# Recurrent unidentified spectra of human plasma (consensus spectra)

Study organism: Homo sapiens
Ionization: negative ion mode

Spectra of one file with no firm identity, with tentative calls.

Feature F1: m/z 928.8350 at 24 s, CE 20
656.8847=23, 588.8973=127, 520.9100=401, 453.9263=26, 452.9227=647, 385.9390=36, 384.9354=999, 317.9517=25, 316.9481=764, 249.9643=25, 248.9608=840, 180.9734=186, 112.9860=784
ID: Likely salt cluster ion: C14H10O24F6Na11-. Confidence 0.85.

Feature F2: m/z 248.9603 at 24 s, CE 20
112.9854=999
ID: Likely salt cluster ion: C4O4F6Na-. Confidence 0.97.

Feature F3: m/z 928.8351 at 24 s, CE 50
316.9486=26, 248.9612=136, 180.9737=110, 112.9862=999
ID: Likely salt cluster ion: C14H10O24F6Na11-. A better scan would help confirm this. Confidence 0.83.

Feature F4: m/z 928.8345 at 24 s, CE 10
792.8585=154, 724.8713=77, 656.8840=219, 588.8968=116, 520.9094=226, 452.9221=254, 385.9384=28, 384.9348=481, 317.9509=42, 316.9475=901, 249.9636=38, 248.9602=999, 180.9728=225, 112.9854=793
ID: Likely salt cluster ion: C14H10O24F6Na11-. Confidence 0.85.

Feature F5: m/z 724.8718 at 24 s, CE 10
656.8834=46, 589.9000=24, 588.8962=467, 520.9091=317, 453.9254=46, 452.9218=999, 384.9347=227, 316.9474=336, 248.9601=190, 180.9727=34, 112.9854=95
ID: Likely salt cluster ion: C11H7O18F6Na8-. Confidence 0.57.

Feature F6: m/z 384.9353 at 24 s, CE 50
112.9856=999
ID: Likely salt cluster ion: C6O6F9Na2-. A better scan would help confirm this. Confidence 0.82.

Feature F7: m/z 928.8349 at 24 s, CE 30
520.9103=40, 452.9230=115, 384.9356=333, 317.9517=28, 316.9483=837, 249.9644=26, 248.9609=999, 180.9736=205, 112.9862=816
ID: Likely salt cluster ion: C14H10O24F6Na11-. Confidence 0.85.

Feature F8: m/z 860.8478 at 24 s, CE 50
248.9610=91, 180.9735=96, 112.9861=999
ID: Likely salt cluster ion: C13H9O22F6Na10-. A better scan would help confirm this. Confidence 0.83.

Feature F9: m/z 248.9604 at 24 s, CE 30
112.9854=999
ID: Likely salt cluster ion: C4O4F6Na-. Confidence 0.97.

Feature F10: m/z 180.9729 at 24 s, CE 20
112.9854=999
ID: Likely inorganic or metal-containing ion. A better scan would help confirm this. Confidence 0.78.

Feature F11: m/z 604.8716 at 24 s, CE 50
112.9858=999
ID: Likely salt cluster ion: C9H9O18Na7K-. Confidence 0.59.

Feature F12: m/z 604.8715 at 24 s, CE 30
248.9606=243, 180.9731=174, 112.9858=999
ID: Likely inorganic or metal-containing ion. Confidence 0.80.

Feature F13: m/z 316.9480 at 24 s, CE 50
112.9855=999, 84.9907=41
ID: Likely salt cluster ion: C5H5O10Na4-. A better scan would help confirm this. Confidence 0.89.

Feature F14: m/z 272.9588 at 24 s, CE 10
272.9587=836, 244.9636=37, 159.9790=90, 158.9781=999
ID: Likely inorganic or metal-containing ion. Confidence 0.80.

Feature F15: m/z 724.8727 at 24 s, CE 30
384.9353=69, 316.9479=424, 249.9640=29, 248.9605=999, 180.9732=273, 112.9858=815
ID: Likely salt cluster ion: C11H7O18F6Na8-. Confidence 0.87.
